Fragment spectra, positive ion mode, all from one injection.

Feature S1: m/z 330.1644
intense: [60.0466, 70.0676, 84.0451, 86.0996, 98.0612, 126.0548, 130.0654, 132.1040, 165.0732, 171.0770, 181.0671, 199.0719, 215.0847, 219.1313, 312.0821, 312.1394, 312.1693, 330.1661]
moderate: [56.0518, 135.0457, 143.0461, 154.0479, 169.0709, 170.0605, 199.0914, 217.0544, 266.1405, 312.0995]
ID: Ion formula probably C14H24N3O6+. Observed at 6.1 min.

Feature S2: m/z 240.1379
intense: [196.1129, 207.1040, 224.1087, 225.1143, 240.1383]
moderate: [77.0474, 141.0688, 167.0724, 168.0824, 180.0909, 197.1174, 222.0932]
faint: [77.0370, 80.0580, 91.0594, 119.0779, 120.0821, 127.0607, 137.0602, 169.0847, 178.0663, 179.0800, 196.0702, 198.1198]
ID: Ion formula probably C16H18NO+. Observed at 6.1 min.
Annotated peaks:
  240.1383: C16H18NO+ (precursor)
  224.1087: C15H14NO+ loss of CH4
  207.1040: C15H13N+•
  196.1129: C14H14N+ loss of C2H4O
  178.0663: C13H8N+ loss of C3H10O
  168.0824: C12H10N+ loss of C4H8O
  167.0724: C12H9N+•
  120.0821: C8H10N+ loss of C8H8O

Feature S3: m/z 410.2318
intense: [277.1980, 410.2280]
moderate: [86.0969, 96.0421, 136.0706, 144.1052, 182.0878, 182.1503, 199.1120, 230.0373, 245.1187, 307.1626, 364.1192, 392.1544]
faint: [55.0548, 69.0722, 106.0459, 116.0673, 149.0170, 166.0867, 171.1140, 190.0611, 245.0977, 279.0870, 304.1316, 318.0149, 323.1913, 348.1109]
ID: Small ions: 86.0969 C5H12N+, 55.0548 C4H7+. Commonly read as 86.0969 (leucine or isoleucine immonium), though other structures fit. Observed at 6.0 min.

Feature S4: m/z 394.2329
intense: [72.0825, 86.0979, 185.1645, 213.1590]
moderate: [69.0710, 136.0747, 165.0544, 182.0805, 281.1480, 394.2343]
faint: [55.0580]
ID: [M+H]+ of C20H31N3O5; a weak lead is Leu-Val-Tyr, CC(C)CC(N)C(=O)NC(C(=O)NC(Cc1ccc(O)cc1)C(=O)O)C(C)C or something close to it. Likely class: Polypeptides. Observed at 6.0 min.
Annotated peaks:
  394.2343: C20H32N3O5+ (precursor)
  213.1590: C11H21N2O2+ loss of C9H11NO3
  185.1645: C10H21N2O+
  182.0805: C9H12NO3+
  165.0544: C9H9O3+
  69.0710: C5H9+
Candidates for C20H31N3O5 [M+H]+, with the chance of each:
  Leu-Val-Tyr, CC(C)CC(N)C(=O)NC(C(=O)NC(Cc1ccc(O)cc1)C(=O)O)C(C)C, p=37%
  Ile-Val-Tyr, CCC(C)C(N)C(=O)NC(C(=O)NC(Cc1ccc(O)cc1)C(=O)O)C(C)C, p=12%
  other, p=51%

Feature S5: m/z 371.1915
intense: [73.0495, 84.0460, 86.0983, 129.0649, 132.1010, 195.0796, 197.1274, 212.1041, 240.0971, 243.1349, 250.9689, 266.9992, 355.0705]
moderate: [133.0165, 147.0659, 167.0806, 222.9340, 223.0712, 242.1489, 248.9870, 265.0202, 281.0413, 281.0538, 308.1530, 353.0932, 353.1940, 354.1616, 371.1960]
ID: Mass differences fit C5H7NO3 to 242.1489. Observed at 6.1 min.

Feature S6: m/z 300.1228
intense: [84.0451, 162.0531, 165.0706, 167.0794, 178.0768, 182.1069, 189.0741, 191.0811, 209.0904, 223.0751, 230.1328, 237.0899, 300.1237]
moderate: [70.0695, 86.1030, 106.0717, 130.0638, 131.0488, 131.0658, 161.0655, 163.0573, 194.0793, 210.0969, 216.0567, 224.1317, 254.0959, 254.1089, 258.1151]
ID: Composition C17H18NO4+; not identified further. Observed at 6.1 min.

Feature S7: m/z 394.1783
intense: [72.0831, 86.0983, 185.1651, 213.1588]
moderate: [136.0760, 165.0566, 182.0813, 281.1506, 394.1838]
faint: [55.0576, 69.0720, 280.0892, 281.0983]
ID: Ion formula probably C19H28N3O4S+. Another ion of the same compound would help confirm this. Observed at 6.1 min.
Annotated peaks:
  394.1838: C19H28N3O4S+ (precursor)
  281.1506: C14H21N2O4+ loss of C5H7NS
  213.1588: C11H21N2O2+ loss of C8H7NO2S
  185.1651: C10H21N2O+
  182.0813: C9H12NO3+
  136.0760: C8H10NO+

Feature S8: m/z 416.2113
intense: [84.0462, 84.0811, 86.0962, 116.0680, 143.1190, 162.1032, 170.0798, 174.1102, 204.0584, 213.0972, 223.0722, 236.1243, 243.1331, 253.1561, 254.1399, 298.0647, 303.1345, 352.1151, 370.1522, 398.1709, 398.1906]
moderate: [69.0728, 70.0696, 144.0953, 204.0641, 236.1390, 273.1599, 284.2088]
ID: Small ions: 143.1190 C7H15N2O+, 86.0962 C5H12N+, 84.0811 C5H10N+. Commonly read as 86.0962 (leucine or isoleucine immonium), 84.0811 (lysine or pipecolate immonium), though other structures fit. Observed at 6.1 min.

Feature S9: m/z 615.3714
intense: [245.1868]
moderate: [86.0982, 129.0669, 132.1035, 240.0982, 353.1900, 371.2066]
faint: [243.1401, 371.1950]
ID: Likely formula C28H50N6O9 ([M+H]+, ion C28H51N6O9+). Observed at 6.1 min.
Annotated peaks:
  371.1950: C16H27N4O6+
  245.1868: C12H25N2O3+
  240.0982: C10H14N3O4+
  129.0669: C5H9N2O2+
Candidates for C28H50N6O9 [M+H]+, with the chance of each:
  CC(C)CC(N)C(=O)NC(CCC(=O)O)C(=O)NC(CCC(N)=O)C(=O)NC(CC(C)C)C(=O)NC(CC(C)C)C(=O)O, p=39%
  other, p=61%

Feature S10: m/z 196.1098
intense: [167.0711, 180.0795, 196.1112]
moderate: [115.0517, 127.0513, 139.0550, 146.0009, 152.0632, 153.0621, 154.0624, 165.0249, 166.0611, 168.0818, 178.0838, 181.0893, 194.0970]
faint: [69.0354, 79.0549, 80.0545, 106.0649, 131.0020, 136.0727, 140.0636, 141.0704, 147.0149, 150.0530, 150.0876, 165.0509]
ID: Mass differences fit C3H6 to 154.0624. Small ions: 79.0549 C6H7+. Tentative formulas, best first: C7H19NO3P+ (47% of fragment height). Observed at 6.0 min.

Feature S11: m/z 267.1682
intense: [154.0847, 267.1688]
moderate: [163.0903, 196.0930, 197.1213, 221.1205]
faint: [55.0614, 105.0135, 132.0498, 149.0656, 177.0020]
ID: Ion formula probably C12H24N2NaO3+. Another ion of the same compound would help confirm this. Observed at 6.1 min.

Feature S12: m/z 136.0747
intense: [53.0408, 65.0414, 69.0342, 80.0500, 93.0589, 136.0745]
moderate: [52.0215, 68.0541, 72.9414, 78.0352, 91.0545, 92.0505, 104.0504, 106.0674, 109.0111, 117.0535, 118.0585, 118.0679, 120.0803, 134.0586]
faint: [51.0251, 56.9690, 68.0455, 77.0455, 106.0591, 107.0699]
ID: Mass differences fit CH3NO to 91.0545. Tentative formulas, best first: C8H10NO+ (45% of fragment height). Assuming C8H10NO+: fragments: 104.0504 C7H6N+, 92.0505 C6H6N+, 91.0545 C7H7+, 80.0500 C5H6N+, 78.0352 C5H4N+, 69.0342 C4H5O+. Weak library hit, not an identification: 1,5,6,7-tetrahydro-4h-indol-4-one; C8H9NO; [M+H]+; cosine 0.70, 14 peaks. Observed at 6.1 min.

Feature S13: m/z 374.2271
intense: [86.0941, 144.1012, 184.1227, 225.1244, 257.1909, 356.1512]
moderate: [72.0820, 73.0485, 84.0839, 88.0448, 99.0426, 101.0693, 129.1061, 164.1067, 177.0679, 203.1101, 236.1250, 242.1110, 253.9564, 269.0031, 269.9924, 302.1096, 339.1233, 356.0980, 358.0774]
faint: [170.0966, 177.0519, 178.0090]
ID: Ion formula probably C17H32N3O6+. The call may need more than this one scan. Observed at 6.1 min.

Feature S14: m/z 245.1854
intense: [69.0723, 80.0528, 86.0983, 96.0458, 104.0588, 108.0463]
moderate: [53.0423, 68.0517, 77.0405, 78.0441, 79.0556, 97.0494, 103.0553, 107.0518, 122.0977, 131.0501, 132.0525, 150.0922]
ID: Ion formula probably C12H25N2O3+. This scan alone may not settle the call. Some main peaks are unassigned, so the spectrum may be mixed. Observed at 6.0 min.

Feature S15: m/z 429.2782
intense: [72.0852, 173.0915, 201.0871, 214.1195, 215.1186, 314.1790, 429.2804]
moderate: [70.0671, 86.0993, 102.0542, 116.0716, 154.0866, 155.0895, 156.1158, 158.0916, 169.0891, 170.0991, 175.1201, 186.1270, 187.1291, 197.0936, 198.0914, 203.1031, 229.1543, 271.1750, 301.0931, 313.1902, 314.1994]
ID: Small ions: 116.0716 C5H10NO2+, 102.0542 C4H8NO2+. Observed at 6.0 min.

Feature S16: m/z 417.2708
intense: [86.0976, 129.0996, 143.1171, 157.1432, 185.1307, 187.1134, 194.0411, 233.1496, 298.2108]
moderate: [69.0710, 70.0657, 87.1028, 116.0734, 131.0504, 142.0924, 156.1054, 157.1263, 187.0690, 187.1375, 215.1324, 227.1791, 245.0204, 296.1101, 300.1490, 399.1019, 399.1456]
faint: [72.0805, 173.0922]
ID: Small ions: 86.0976 C5H12N+, 70.0657 C4H8N+, 69.0710 C5H9+. Commonly read as 86.0976 (leucine or isoleucine immonium), 70.0657 (proline immonium), though other structures fit. Observed at 6.0 min.

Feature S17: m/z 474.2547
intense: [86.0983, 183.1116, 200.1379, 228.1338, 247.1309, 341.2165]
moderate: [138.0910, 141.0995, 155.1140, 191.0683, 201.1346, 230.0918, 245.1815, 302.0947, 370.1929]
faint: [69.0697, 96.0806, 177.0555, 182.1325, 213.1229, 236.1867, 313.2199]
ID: Likely formula C20H35N5O8 ([M+H]+, ion C20H36N5O8+). Observed at 6.1 min.

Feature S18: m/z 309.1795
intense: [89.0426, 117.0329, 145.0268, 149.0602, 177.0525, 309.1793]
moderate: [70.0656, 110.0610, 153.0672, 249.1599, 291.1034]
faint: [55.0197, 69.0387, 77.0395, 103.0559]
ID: Ion formula probably C16H25N2O4+. Observed at 6.0 min.

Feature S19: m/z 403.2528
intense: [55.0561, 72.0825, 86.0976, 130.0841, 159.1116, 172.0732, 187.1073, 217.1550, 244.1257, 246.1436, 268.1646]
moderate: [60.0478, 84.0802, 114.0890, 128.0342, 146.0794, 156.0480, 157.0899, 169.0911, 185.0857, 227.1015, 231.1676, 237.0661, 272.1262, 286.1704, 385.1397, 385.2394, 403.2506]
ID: Small ions: 128.0342 C5H6NO3+, 86.0976 C5H12N+, 84.0802 C5H10N+. Commonly read as 86.0976 (leucine or isoleucine immonium), though other structures fit. Observed at 6.1 min.

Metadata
Source given for the study: vinegar
Acquired on: Agilent 5977B,  TripleTOF5600
Material: commercial vinegar
Dataset: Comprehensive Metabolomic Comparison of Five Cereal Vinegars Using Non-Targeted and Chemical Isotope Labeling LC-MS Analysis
Keywords: GC-MS, LC-MS
